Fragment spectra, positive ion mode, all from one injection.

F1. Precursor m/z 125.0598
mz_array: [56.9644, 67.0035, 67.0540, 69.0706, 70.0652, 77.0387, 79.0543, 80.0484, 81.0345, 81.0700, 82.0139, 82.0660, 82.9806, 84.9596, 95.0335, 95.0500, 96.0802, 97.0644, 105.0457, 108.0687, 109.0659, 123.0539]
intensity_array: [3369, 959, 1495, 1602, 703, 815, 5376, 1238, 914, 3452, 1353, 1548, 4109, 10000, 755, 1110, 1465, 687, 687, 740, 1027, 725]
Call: C7H9O2+; most likely C7H8O2 as [M+H]+. No structure assigned. Much of the strong signal is not assigned to this ion. Elutes at 503 s.

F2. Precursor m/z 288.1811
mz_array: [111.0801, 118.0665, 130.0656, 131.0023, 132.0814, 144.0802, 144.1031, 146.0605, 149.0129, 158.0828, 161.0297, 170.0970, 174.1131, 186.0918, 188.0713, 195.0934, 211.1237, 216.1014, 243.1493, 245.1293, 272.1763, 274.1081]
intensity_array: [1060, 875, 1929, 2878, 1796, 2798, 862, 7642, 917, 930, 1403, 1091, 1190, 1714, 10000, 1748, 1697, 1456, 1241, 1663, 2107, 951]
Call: Low-mass fragments fit 174.1131 C8H16NO3+. Elutes at 471 s.

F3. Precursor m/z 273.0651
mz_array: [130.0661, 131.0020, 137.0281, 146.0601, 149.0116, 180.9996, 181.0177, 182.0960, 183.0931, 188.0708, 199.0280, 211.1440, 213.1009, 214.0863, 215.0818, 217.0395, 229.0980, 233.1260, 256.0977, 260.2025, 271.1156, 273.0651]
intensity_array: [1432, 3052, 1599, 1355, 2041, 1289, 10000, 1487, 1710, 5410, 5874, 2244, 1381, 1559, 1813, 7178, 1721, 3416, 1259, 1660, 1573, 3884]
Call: Probably not a sample metabolite as such: calcium adduct ion, CaC11H16NO3Na+. Elutes at 498 s.

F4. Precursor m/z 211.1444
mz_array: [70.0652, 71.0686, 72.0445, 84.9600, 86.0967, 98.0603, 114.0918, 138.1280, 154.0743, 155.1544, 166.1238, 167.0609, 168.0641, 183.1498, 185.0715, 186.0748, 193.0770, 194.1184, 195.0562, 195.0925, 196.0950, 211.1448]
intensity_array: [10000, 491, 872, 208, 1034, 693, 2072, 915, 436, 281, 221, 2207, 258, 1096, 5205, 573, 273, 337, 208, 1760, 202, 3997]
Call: Tentatively Cyclo(proline-leucine), CC(C)CC1NC(=O)C2CCCN2C1=O or a related isomer (C11H18N2O2, [M+H]+). Likely class: Carboxylic acids and derivatives. Elutes at 498 s.
Assigned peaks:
  70.0652: C4H8N+
  72.0445: C3H6NO+
  86.0967: C5H12N+
  98.0603: C5H8NO+
  114.0918: C6H12NO+ (loss of C5H7NO)
  138.1280: C9H16N+ (loss of C2H3NO2)
  183.1498: C10H19N2O+ (loss of CO)
  211.1448: C11H19N2O2+ (precursor)
Possible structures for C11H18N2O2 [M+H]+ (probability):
  Cyclo(proline-leucine), CC(C)CC1NC(=O)C2CCCN2C1=O (0.19)
  none of these (0.81)

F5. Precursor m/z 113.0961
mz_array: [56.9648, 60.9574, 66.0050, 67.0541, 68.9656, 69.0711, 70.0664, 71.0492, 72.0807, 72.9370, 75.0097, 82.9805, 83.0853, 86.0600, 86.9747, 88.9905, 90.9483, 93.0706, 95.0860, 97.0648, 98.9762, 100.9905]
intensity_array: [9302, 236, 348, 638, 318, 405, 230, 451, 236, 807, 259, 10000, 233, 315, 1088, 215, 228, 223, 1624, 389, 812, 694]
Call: C7H13O+; most likely C7H12O as [M+H]+. No structure assigned. Much of the strong signal is not assigned to this ion. Elutes at 511 s.

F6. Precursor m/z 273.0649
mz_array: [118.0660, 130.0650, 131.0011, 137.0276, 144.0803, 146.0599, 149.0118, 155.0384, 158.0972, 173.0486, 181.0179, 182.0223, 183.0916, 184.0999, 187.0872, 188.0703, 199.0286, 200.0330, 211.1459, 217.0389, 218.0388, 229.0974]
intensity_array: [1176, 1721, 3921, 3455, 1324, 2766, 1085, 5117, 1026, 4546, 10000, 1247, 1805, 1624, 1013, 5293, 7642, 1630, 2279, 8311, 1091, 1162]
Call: Probably not a sample metabolite as such: calcium adduct ion, CaC11H16NO3Na+. Elutes at 502 s.

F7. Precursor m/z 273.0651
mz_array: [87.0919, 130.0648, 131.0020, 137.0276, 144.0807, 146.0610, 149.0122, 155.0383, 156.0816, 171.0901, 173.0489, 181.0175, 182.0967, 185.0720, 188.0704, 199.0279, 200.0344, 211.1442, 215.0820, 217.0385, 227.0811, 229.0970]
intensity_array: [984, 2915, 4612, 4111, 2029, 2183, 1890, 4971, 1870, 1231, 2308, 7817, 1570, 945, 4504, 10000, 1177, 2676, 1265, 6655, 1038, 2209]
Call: Probably not a sample metabolite as such: calcium adduct ion, CaC11H16NO3Na+. Elutes at 497 s.

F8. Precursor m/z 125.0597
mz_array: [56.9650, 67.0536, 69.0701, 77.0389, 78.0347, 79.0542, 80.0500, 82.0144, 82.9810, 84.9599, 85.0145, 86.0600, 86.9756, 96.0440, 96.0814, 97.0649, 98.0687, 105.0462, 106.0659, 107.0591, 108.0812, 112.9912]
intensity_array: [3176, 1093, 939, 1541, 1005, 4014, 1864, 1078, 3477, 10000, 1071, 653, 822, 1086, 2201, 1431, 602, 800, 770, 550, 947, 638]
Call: C7H9O2+; most likely C7H8O2 as [M+H]+. No structure assigned. Much of the strong signal is not assigned to this ion. Elutes at 497 s.

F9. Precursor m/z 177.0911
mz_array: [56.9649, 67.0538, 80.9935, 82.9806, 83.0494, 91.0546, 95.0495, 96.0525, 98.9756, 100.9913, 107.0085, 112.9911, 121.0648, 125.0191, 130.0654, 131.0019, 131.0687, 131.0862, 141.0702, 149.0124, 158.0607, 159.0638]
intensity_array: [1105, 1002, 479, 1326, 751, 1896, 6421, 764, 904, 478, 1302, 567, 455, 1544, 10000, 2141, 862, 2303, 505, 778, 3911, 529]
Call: The ion is C11H13O2+. A better scan would help confirm this. Much of the strong signal is not assigned to this ion. Elutes at 489 s.

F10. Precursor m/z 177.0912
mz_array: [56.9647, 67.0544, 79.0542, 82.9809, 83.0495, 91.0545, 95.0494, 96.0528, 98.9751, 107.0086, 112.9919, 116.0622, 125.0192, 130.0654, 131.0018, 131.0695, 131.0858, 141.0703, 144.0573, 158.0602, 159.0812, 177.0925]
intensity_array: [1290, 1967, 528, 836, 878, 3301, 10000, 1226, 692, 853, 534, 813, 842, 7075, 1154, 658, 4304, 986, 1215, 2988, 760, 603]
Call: C11H13O2+; most likely C11H12O2 as [M+H]+. No structure assigned. Elutes at 494 s.
Assigned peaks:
  67.0544: C5H7+
  79.0542: C6H7+ (loss of C5H6O2)
  83.0495: C5H7O+ (loss of C6H6O)
  91.0545: C7H7+ (loss of C4H6O2)
  95.0494: C6H7O+ (loss of C5H6O)
  131.0858: C10H11+ (loss of CH2O2)
  141.0703: C11H9+ (loss of 2 H2O)
  144.0573: C10H8O+•
  159.0812: C11H11O+ (loss of H2O)
  177.0925: C11H13O2+ (precursor)

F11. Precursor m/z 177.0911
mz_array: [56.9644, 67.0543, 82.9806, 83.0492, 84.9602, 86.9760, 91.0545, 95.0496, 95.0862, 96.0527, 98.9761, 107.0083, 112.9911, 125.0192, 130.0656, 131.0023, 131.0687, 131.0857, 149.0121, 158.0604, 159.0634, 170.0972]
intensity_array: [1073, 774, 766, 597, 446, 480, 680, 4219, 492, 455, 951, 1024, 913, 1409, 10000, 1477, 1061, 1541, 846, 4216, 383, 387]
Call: The ion is C11H13O2+. A better scan would help confirm this. Much of the strong signal is not assigned to this ion. Elutes at 488 s.

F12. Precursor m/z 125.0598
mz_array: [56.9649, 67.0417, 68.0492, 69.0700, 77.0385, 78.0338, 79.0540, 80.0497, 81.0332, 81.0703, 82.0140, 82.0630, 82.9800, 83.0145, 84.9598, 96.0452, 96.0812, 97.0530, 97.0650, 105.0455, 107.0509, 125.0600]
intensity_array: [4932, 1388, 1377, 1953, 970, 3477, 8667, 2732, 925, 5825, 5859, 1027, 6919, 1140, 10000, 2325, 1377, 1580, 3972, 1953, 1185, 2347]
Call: C7H9O2+; most likely C7H8O2 as [M+H]+. No structure assigned. Much of the strong signal is not assigned to this ion. Elutes at 504 s.

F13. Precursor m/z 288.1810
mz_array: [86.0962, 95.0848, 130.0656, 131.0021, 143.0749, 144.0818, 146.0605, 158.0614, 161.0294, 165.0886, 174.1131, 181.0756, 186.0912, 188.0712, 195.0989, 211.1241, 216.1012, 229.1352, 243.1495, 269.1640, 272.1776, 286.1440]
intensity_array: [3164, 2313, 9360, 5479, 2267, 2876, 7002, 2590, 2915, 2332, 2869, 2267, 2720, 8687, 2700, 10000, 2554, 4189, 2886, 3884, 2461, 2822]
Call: Low-mass fragments fit 174.1131 C8H16NO3+, 144.0818 C10H10N+, 86.0962 C5H12N+. Elutes at 475 s.

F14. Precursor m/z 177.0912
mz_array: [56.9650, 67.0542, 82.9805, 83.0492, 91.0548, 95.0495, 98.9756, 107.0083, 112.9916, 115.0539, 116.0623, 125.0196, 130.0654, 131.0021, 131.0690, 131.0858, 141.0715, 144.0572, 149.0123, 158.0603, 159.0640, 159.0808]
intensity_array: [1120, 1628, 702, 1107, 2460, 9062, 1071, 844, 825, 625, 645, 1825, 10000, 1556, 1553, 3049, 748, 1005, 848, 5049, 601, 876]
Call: C11H13O2+; most likely C11H12O2 as [M+H]+. No structure assigned. Much of the strong signal is not assigned to this ion. Elutes at 490 s.

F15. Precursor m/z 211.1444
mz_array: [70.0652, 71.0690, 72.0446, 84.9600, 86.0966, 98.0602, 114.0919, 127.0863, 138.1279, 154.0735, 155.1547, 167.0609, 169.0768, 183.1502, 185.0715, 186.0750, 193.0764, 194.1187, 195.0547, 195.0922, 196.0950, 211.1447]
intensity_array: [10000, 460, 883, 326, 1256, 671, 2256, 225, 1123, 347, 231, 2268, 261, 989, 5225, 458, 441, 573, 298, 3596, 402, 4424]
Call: Tentatively Cyclo(proline-leucine), CC(C)CC1NC(=O)C2CCCN2C1=O or a related isomer (C11H18N2O2, [M+H]+). Elutes at 496 s.
Assigned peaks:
  70.0652: C4H8N+
  72.0446: C3H6NO+
  86.0966: C5H12N+
  98.0602: C5H8NO+
  114.0919: C6H12NO+ (loss of C5H7NO)
  138.1279: C9H16N+ (loss of C2H3NO2)
  183.1502: C10H19N2O+ (loss of CO)
  194.1187: C11H16NO2+ (loss of NH3)
  211.1447: C11H19N2O2+ (precursor)
Possible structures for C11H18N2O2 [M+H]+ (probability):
  Cyclo(proline-leucine), CC(C)CC1NC(=O)C2CCCN2C1=O (0.19)
  none of these (0.81)

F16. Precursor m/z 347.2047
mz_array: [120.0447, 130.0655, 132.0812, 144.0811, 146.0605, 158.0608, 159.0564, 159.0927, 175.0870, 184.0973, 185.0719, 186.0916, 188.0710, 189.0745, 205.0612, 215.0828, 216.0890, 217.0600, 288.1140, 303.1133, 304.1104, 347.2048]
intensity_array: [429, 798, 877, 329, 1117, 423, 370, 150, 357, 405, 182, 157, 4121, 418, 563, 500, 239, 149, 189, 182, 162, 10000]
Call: Probably not a sample metabolite as such: calcium adduct ion, CaC15H35N2O2S+. Elutes at 492 s.

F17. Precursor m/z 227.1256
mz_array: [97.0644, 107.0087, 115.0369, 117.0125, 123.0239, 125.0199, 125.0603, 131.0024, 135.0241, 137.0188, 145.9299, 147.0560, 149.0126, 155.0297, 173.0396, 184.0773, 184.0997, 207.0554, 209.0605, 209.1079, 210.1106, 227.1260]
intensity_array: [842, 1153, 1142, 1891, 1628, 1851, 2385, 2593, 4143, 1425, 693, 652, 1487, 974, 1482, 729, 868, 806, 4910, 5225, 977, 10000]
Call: Unassigned. Elutes at 509 s.

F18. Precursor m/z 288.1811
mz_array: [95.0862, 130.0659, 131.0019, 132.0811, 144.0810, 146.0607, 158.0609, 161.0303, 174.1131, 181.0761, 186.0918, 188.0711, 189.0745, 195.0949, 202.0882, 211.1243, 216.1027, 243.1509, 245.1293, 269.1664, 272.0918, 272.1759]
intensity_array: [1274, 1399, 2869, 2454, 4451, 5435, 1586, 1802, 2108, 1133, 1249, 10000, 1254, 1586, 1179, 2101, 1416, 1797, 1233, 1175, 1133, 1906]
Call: Low-mass fragments fit 174.1131 C8H16NO3+, 95.0862 C7H11+. Elutes at 472 s.

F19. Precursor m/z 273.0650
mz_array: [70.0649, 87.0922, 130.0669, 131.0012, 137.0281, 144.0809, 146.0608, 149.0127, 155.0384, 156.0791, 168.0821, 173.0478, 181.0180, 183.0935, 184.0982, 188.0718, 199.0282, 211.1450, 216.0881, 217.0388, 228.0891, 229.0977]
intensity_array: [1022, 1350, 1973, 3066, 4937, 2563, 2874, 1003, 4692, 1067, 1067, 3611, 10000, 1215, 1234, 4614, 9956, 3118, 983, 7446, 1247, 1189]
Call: Probably not a sample metabolite as such: calcium adduct ion, CaC11H16NO3Na+. Elutes at 500 s.

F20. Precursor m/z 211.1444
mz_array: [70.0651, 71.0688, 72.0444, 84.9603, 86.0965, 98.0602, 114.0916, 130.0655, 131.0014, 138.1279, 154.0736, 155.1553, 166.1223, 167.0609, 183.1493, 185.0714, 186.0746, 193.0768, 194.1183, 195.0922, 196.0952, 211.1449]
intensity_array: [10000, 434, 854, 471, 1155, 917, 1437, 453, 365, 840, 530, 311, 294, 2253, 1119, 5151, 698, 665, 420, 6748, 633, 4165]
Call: Tentatively Cyclo(proline-leucine), CC(C)CC1NC(=O)C2CCCN2C1=O or a related isomer (C11H18N2O2, [M+H]+). Elutes at 495 s.

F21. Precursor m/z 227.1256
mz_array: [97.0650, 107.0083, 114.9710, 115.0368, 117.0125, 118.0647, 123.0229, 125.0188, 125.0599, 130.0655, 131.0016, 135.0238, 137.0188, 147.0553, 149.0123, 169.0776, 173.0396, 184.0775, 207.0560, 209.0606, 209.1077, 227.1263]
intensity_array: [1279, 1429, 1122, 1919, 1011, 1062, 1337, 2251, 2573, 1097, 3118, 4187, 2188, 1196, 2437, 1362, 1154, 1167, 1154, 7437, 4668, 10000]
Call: Low-mass fragments fit 130.0655 C9H8N+, 118.0647 C8H8N+. Elutes at 507 s.

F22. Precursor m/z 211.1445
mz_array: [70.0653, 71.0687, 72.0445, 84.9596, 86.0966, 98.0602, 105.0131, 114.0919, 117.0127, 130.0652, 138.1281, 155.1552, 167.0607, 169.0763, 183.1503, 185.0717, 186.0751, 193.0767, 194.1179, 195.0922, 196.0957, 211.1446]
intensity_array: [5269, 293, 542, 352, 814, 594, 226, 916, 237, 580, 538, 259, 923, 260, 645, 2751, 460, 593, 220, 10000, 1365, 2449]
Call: The ion is C11H19N2O2+. Much of the strong signal is not assigned to this ion. Elutes at 493 s.

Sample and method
MS platform: maXis
Preparation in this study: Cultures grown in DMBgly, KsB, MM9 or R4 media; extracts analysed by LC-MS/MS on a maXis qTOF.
Medium: DMBgly
Run type: medium control
Study: Dataset Creation from GNPS Molcular Networking - Pseudomonas, streptomycetes, and Nocardia spp.
Keywords: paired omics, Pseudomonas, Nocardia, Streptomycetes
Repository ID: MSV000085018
